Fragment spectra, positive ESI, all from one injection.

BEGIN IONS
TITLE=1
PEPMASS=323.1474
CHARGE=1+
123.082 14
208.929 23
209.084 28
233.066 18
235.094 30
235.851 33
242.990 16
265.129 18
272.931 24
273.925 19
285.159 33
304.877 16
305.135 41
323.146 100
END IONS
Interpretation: Tentative composition C15H24NaO6+. A better scan would help confirm this. RT 584 s.

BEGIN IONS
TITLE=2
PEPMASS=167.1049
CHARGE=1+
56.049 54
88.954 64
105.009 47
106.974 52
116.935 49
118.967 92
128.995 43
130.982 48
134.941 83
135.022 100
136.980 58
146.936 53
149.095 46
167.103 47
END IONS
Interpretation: Neutral losses: H2O to 149.095. Formula: undetermined. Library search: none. RT 590 s.

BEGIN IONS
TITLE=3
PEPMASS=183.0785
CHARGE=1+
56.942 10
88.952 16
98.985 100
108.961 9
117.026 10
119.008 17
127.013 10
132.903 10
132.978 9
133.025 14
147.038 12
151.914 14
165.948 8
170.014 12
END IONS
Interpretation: Tentatively Triethyl phosphate, CCOP(=O)(OCC)OCC (C6H15O4P, [M+H]+). RT 603 s.

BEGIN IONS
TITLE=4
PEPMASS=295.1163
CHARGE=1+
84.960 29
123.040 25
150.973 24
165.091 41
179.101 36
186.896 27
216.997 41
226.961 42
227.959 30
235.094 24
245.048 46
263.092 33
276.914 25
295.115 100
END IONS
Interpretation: Neutral losses: C2H4O2 to 235.094. Formula: undetermined. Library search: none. RT 603 s.

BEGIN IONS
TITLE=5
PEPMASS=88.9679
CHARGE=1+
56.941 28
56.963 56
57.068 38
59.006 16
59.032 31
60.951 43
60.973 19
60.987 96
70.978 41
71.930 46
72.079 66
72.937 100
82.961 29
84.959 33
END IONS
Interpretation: Reads as inorganic or metal-containing ion. RT 605 s.

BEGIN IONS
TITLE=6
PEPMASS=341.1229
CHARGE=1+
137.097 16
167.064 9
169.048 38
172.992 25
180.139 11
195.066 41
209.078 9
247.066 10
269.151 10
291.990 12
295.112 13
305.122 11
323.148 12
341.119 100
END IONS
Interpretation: Neutral losses: C5H8O4 to 209.078, C6H10O4 to 195.066. Formula: undetermined. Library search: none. RT 610 s.

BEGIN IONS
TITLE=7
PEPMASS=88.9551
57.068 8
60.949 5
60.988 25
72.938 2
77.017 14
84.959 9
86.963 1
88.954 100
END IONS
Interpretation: Reads as inorganic or metal-containing ion. RT 612 s.

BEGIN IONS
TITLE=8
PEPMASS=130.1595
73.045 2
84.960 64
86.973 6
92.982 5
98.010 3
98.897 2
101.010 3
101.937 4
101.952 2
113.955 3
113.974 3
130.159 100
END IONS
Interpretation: Tentative composition C8H20N+. RT 616 s.

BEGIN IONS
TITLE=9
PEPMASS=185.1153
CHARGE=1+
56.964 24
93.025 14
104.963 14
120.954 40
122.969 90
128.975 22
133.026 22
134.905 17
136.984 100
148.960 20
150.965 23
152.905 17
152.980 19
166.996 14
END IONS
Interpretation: Formula: undetermined. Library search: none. RT 621 s.

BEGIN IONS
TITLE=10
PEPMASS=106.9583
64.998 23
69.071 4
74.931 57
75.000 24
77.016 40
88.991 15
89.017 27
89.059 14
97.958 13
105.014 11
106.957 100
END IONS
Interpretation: Neutral losses: CH4O to 74.931. Formula: undetermined. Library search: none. RT 622 s.

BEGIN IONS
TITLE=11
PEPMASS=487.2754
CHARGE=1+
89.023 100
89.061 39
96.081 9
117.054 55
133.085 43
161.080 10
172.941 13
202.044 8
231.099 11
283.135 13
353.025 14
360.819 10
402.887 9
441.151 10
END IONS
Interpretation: Tentative composition C21H43O12+. RT 627 s.
Annotated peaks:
  m/z 89.023 C3H5O3+
  m/z 89.061 C4H9O2+
  m/z 117.054 C5H9O3+
  m/z 133.085 C6H13O3+
  m/z 161.080 C7H13O4+
Possible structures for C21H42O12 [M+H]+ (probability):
  15% COC(=O)COCCOCCOCCOCCOCCOCCOCCOCCOCCO
  85% other

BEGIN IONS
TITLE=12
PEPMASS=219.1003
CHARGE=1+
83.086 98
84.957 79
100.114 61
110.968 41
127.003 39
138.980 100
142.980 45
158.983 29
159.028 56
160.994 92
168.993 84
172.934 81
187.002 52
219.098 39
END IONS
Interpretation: Formula: undetermined. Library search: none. RT 631 s.

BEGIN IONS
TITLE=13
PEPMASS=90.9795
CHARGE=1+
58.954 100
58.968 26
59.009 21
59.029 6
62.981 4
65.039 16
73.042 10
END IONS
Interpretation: Reads as inorganic or metal-containing ion. RT 635 s.

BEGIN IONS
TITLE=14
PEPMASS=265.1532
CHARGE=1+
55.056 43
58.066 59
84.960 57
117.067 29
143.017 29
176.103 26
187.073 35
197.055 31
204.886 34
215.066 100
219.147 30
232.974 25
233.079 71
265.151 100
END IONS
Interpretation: Neutral losses: CH2O2 to 219.147. Formula: undetermined. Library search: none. RT 636 s.

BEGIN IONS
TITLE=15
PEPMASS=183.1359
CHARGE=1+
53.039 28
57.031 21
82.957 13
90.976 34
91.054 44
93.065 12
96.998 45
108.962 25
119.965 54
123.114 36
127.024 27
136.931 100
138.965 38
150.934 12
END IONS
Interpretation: Neutral losses: C2H4O2 to 123.114. Formula: undetermined. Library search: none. RT 637 s.

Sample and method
Acquired on: 6545 Q-TOF LC/MS
Run type: blank
Dataset: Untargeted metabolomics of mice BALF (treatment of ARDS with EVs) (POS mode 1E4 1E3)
